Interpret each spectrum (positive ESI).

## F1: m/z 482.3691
BIG PEAKS:
227.2005 [C14H27O2+]
MID-SIZE PEAKS:
228.2053
SMALL PEAKS:
81.0688; 89.0587; 95.0878; 133.0860 [C6H13O3+]; 177.1183; 229.2047; 283.1702; 465.3375; 479.2686
-> Likely CCCCCCCCCCCC(=O)OCCOCCOCCOCCOCCOCCO or a close isomer (C24H48O8, [M+NH4]+). Class: Fatty Acyls. Elutes at 262 s.
Possible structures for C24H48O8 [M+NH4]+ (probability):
- CCCCCCCCCCCC(=O)OCCOCCOCCOCCOCCOCCO, p=0.77
- other, p=0.23

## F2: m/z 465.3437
BIG PEAKS:
227.2010 [C14H27O2+]
MID-SIZE PEAKS:
228.2024
SMALL PEAKS:
89.0586; 95.0840; 133.0850; 135.1221; 177.1109; 229.2076; 407.2390; 463.2635
-> Best ion formula, uncertain: C24H49O8+. This ion alone may not settle the call. Elutes at 263 s.

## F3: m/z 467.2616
BIG PEAKS:
227.2002 [C14H27O2+]; 467.2613 [C23H40NaO8+ (precursor)]
MID-SIZE PEAKS:
228.2023; 347.2174 [C19H32NaO4+ (loss of C4H8O4)]; 407.2412 [C21H36NaO6+ (loss of C2H4O2)]; 465.2819
SMALL PEAKS:
81.0704 [C6H9+]; 85.1080; 89.0628; 91.0742; 93.0699 [C7H9+]; 95.0846 [C7H11+]; 109.0999; 121.1016; 135.1181; 149.1330 [C11H17+]; 151.0651; 173.0170; 177.1066; 177.2055; 205.1960 [C15H25+]; 221.1202; 229.1992; 251.0821; 405.2640; 406.2563; 408.2444; 449.2696
-> C23H40NaO8+; most likely C23H40O8 as [M+Na]+. No structure assigned. Elutes at 264 s.

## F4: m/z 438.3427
BIG PEAKS:
227.2000 [C14H27O2+]
MID-SIZE PEAKS:
228.2028
SMALL PEAKS:
89.0576; 95.0841; 133.0847; 135.1167; 229.2081; 239.1474; 421.3161
-> Likely CCCCCCCCCCCC(=O)OCCOCCOCCOCCOCCO or a close isomer (C22H44O7, [M+NH4]+). Class: Fatty Acyls. Elutes at 265 s.
Possible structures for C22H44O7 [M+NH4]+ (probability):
- CCCCCCCCCCCC(=O)OCCOCCOCCOCCOCCO, p=0.75
- other, p=0.25

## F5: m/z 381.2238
BIG PEAKS:
381.2246 [C19H34NaO6+ (precursor)]
MID-SIZE PEAKS:
321.2027 [C17H30NaO4+ (loss of C2H4O2)]
SMALL PEAKS:
83.0850 [C6H11+]; 93.0709 [C7H9+]; 95.0872; 97.0994; 109.1004 [C8H13+]; 123.1151; 124.1229; 126.0788; 151.1449; 171.1393; 178.1296; 179.1810; 215.1721; 229.1990; 241.2055; 261.1858 [C17H25O2+ (loss of C2H9NaO4)]; 262.0903; 262.1814; 294.8501; 299.2188 [C15H32NaO4+ (loss of C4H2O2)]; 319.2137; 320.2141; 322.2131; 379.1769; 379.2414; 379.3107
-> Best ion formula, uncertain: C19H34NaO6+. A better scan would help confirm this. Elutes at 266 s.

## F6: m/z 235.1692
BIG PEAKS:
235.1690 [C15H23O2+ (precursor)]
MID-SIZE PEAKS:
179.1060 [C11H15O2+ (loss of C4H8)]
SMALL PEAKS:
105.0235; 127.0569; 137.0350; 151.1089; 163.0727; 169.0414; 177.0944; 180.1052; 198.9211; 220.1161
-> C15H23O2+; most likely C15H22O2 as [M+H]+. No structure assigned. Elutes at 272 s.
Possible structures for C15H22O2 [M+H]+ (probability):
- Petasol, C=C(C)C1CC2(C)C(=CC1=O)CCC(O)C2C, p=0.11
- other, p=0.89

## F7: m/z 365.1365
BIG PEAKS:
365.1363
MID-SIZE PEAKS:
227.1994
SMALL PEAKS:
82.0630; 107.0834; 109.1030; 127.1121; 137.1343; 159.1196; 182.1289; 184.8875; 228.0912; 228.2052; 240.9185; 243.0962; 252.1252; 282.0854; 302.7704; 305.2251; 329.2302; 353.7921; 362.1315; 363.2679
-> Best ion formula, uncertain: C20H22NaO5+. This ion alone may not settle the call. Elutes at 274 s.

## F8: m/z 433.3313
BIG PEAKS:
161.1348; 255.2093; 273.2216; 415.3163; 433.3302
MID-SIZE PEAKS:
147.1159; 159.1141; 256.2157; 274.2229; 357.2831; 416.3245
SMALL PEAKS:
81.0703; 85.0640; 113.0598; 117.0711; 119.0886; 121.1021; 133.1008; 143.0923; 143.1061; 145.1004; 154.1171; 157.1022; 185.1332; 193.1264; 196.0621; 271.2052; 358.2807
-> Best ion formula, uncertain: C27H45O4+. This ion alone may not settle the call. Elutes at 276 s.

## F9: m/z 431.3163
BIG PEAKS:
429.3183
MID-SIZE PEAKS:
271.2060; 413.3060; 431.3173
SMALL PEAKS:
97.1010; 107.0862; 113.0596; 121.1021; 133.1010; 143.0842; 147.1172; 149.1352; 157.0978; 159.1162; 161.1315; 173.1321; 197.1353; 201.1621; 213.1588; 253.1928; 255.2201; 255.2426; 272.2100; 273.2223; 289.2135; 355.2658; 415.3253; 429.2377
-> Composition C27H43O4+; not identified further. A better scan would help confirm this. Some main peaks are unassigned, so the spectrum may be mixed. Elutes at 282 s.

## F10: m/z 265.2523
BIG PEAKS:
247.2407 [C18H31+ (loss of H2O)]; 265.2516 [C18H33O+ (precursor)]
MID-SIZE PEAKS:
81.0703 [C6H9+ (loss of C12H24O)]; 83.0865 [C6H11+ (loss of C12H22O)]; 95.0854 [C7H11+ (loss of C11H22O)]; 97.1015 [C7H13+ (loss of C11H20O)]; 111.1147; 135.1134; 149.1351; 248.2471
SMALL PEAKS:
79.0533 [C6H7+ (loss of C12H26O)]; 97.0615; 99.0798 [C6H11O+ (loss of C12H22)]; 107.0841; 109.0987; 121.1018 [C9H13+ (loss of C9H20O)]; 127.1100; 137.1356; 139.1111 [C9H15O+ (loss of C9H18)]; 151.1491 [C11H19+ (loss of C7H14O)]; 153.1252; 165.1630 [C12H21+ (loss of C6H12O)]; 167.1489; 177.1657; 179.1798 [C13H23+ (loss of C5H10O)]; 205.1865; 246.1853; 259.1168
-> Composition C18H33O+; not identified further. Class: Fatty Acyls. Elutes at 295 s.

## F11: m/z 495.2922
BIG PEAKS:
495.2918 [C25H44NaO8+ (precursor)]
MID-SIZE PEAKS:
435.2707 [C23H40NaO6+ (loss of C2H4O2)]; 493.3121
SMALL PEAKS:
79.0557; 89.0578; 93.0689 [C7H9+]; 101.0963 [C6H13O+]; 101.8723; 107.0775; 115.0746 [C6H11O2+]; 117.0880; 121.1014 [C9H13+]; 122.1025; 123.1159 [C9H15+]; 134.1066; 135.1155; 163.1461; 175.1258; 214.1533; 227.2015 [C14H27O2+]; 241.0072; 292.2810; 315.2274 [C19H32NaO2+ (loss of C6H12O6)]; 375.2506; 376.2521; 429.3171; 433.2866; 463.3347
-> Best ion formula, uncertain: C25H44NaO8+. Elutes at 298 s.

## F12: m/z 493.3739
BIG PEAKS:
255.2320 [C16H31O2+]
MID-SIZE PEAKS:
256.2352
SMALL PEAKS:
85.1032; 89.0593; 95.0852; 257.2397; 435.2716
-> [M+H]+ of C26H52O8; a weak lead is CCCCCCCCCCCCCC(=O)OCCOCCOCCOCCOCCOCCO or something close to it. Class: Fatty Acyls. Elutes at 302 s.
Possible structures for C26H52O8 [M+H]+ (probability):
- CCCCCCCCCCCCCC(=O)OCCOCCOCCOCCOCCOCCO, p=0.68
- other, p=0.32

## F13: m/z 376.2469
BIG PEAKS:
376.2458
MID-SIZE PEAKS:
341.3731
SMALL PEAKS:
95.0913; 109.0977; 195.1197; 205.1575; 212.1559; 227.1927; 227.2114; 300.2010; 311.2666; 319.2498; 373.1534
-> Best ion formula, uncertain: C20H35NNaO4+. This ion alone may not settle the call. Elutes at 302 s.

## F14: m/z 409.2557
BIG PEAKS:
409.2552 [C21H38NaO6+ (precursor)]
MID-SIZE PEAKS:
349.2347 [C19H34NaO4+ (loss of C2H4O2)]
SMALL PEAKS:
79.0528; 83.0848 [C6H11+]; 95.0826; 98.0938; 109.0663; 109.1021 [C8H13+]; 120.0848; 122.9592; 123.1127; 138.1324; 189.1669; 207.2011; 220.0231; 227.2010 [C14H27O2+ (loss of C7H11NaO4)]; 228.2048; 229.1978; 236.1381; 263.1932; 289.2158 [C19H29O2+ (loss of C2H9NaO4)]; 316.3045; 328.2635; 350.2432; 362.2771; 396.8497; 406.3846; 407.2754
-> Best ion formula, uncertain: C21H38NaO6+. Elutes at 305 s.

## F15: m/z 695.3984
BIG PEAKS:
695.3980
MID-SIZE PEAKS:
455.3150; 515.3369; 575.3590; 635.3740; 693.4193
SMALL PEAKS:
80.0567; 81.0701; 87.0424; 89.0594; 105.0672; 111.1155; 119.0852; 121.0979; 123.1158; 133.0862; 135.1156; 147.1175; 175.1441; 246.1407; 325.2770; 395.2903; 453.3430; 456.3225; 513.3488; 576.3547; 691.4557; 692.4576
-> Precursor loses C2H4O2 to 635.3740, C6H12O6 to 515.3369. No formula scored well. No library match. Elutes at 309 s.

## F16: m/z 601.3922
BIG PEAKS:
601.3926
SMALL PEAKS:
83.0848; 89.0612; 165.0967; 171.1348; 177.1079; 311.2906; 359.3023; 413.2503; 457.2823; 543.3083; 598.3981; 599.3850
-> Best ion formula, uncertain: C30H58NaO10+. This ion alone may not settle the call. Elutes at 313 s.

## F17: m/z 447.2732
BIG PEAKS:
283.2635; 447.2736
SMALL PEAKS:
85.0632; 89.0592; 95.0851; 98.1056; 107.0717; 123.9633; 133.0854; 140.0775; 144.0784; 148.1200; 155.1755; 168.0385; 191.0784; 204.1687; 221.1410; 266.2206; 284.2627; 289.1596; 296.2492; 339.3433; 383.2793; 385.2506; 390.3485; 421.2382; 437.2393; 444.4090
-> No formula scored well. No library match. Elutes at 317 s.

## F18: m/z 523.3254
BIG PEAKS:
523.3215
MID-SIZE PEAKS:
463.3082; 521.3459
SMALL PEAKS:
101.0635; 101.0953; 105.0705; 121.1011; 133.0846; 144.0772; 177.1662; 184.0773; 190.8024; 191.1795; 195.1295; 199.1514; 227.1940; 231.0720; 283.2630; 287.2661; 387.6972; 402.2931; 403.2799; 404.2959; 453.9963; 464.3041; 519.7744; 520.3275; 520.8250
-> Best ion formula, uncertain: C27H48NaO8+. A better scan would help confirm this. Elutes at 320 s.

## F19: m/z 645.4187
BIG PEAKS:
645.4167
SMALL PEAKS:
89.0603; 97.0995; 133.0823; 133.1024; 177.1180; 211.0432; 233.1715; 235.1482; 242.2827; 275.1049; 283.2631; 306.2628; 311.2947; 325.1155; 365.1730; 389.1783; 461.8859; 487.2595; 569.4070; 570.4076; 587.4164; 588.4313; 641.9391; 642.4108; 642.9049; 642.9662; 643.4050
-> Composition C32H62NaO11+; not identified further. A better scan would help confirm this. Elutes at 337 s.

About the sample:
Source: Homo sapiens
Mass spectrometer: maXis
Sample: material: feces (swab extract); extract: 90% ethanol
Title: AMG 500 09202016
